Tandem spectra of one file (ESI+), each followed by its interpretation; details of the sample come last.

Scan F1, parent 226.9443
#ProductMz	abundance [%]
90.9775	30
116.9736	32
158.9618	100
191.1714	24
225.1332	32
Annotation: Reads as inorganic or metal-containing ion. Retention 513 s.

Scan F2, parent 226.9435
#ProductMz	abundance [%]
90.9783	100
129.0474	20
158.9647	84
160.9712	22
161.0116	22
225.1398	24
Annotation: Reads as inorganic or metal-containing ion. Retention 543 s.

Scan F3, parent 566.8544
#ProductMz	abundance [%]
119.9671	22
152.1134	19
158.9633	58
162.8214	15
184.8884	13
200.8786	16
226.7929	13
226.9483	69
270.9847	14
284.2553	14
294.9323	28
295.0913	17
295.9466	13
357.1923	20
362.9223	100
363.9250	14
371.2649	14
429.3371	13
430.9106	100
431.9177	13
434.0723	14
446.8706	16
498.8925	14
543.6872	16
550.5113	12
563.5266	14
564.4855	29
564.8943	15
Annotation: Reads as inorganic or metal-containing ion. Retention 576 s.

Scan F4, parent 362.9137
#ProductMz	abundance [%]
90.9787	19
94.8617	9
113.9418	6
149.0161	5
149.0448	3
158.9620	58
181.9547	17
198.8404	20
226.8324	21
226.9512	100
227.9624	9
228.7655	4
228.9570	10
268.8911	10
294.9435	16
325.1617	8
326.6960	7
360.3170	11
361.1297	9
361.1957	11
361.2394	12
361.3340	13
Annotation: Reads as inorganic or metal-containing ion. Retention 588 s.

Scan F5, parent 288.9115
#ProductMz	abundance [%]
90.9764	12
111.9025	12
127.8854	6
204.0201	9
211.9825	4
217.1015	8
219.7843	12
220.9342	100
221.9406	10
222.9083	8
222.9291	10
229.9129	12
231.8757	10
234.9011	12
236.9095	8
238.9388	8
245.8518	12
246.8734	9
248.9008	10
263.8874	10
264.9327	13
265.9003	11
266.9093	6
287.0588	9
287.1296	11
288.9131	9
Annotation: Reads as inorganic or metal-containing ion. Retention 599 s.

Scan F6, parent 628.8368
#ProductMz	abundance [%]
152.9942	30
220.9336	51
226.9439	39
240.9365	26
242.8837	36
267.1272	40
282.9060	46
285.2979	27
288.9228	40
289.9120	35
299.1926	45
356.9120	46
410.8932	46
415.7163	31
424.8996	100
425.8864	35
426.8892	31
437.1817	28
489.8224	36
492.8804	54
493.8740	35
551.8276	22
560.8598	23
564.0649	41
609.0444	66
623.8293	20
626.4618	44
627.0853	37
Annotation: Reads as inorganic or metal-containing ion. Retention 599 s.

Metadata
Organism: Homo sapiens
Instrument: maXis
Preparation in this study: Skin swabs extracted in 50% ethanol, analysed by LC-MS/MS on a Bruker maXis qTOF.
Material: facial skin swab
Time: day 4
Data set: 3D molecular analysis of skin surface Time Course -man-Face. MS/MS Data
MassIVE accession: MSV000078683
